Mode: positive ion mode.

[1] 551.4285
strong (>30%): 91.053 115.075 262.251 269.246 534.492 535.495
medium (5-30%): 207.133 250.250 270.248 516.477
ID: Unknown. Eluted at 9.1 min.

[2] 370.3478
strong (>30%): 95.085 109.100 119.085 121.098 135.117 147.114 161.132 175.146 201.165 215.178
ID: Best ion formula, uncertain: C23H48NS+. Eluted at 9.6 min.

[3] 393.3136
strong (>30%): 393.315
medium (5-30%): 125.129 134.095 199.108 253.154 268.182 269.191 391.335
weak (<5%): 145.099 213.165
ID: Best ion formula, uncertain: C28H41O+. Eluted at 9.0 min.

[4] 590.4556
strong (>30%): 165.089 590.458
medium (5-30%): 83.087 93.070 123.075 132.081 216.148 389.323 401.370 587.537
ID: Small ions: 93.070 C7H9+. Eluted at 9.4 min.

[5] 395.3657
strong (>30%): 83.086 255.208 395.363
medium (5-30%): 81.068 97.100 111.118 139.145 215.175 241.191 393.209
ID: Best ion formula, uncertain: C29H47+. Eluted at 10.0 min.

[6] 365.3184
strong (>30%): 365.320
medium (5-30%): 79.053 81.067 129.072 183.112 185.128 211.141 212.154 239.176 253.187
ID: Best ion formula, uncertain: C27H41+. A better scan would help confirm this. Eluted at 9.0 min.

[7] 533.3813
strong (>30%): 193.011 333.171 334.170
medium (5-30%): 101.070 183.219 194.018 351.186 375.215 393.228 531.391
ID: Best ion formula, uncertain: C32H53O6+. Eluted at 8.9 min.

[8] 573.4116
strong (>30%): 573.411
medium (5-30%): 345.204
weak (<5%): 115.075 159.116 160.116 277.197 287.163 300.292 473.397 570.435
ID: Best ion formula, uncertain: C33H58NaO6+. Eluted at 9.1 min.

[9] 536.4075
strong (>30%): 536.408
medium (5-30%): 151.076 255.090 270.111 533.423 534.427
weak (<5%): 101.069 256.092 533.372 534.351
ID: Best ion formula, uncertain: C35H54NO3+. A better scan would help confirm this. Eluted at 10.0 min.

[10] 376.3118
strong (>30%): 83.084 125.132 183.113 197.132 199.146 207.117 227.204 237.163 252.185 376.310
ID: Small ions: 125.132 C9H17+, 83.084 C6H11+. Eluted at 8.9 min.

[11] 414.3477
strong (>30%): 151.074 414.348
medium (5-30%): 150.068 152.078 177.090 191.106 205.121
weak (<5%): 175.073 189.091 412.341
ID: Ranked ion formulas (unconfirmed): C26H44N3O+ 0.11. Eluted at 9.0 min.

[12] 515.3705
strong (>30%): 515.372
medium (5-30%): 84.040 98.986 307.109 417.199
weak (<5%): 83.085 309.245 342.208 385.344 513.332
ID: Best ion formula, uncertain: C32H51O5+. This ion alone may not settle the call. Eluted at 9.0 min.

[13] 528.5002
strong (>30%): 256.261 [C16H34NO+] 510.487 [C32H64NO3+ (loss of H2O)] 528.498 [precursor]
medium (5-30%): 177.162 [C13H21+] 237.222 238.250 [C16H32N+] 298.274 [C18H36NO2+] 311.291 [C20H39O2+] 492.475 [C32H62NO2+ (loss of 2 H2O)] 511.497
ID: Likely the lipid Cer 32:0;O3 (C32H65NO4, [M+H]+). (p = 0.74). Eluted at 8.9 min.

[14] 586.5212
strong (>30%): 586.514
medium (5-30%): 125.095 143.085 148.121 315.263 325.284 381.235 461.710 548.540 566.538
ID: Best ion formula, uncertain: C38H68NO3+. A better scan would help confirm this. Eluted at 9.9 min.

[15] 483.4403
strong (>30%): 265.250 [C18H33O+]
medium (5-30%): 121.103 157.125 183.172 [C12H23O+] 201.186 219.188 247.241 [C18H31+] 248.245 266.254 283.260 [C18H35O2+]
ID: Ion C30H59O4+, likely [M+H]+ of C30H58O4; structure open. A better scan would help confirm this. (p = 0.72). Eluted at 9.6 min.
Possible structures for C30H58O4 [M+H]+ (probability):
12% FAHFA 30:0, CCCCCCCCCCCC(=O)OC(CCCCCCCCC)CCCCCCCC(=O)O
11% 8-dodecanoyloxyoctadecanoic acid, CCCCCCCCCCCC(=O)OC(CCCCCCCCCC)CCCCCCC(=O)O
11% 12-dodecanoyloxyoctadecanoic acid, CCCCCCCCCCCC(=O)OC(CCCCCC)CCCCCCCCCCC(=O)O
7% 7-dodecanoyloxyoctadecanoic acid, CCCCCCCCCCCC(=O)OC(CCCCCCCCCCC)CCCCCC(=O)O
5% 10-dodecanoyloxyoctadecanoic acid, CCCCCCCCCCCC(=O)OC(CCCCCCCC)CCCCCCCCC(=O)O
54% something else

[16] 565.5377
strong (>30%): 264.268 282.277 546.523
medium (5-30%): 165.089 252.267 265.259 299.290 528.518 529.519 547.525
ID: A weak lead: Cer 36:2;O2, C36H69NO3, [M+H]+. The selected precursor is its M+1 isotope peak. (p = 0.67). Eluted at 9.9 min.

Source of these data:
Sample origin: Homo sapiens
Instrument: maXis
Preparation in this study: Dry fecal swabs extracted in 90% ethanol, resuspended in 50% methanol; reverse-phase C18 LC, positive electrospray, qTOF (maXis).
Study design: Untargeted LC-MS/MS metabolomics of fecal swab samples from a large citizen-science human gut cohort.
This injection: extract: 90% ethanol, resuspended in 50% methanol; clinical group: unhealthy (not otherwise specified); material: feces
Title: AmericanGut3K dataset
Tags: Fecal
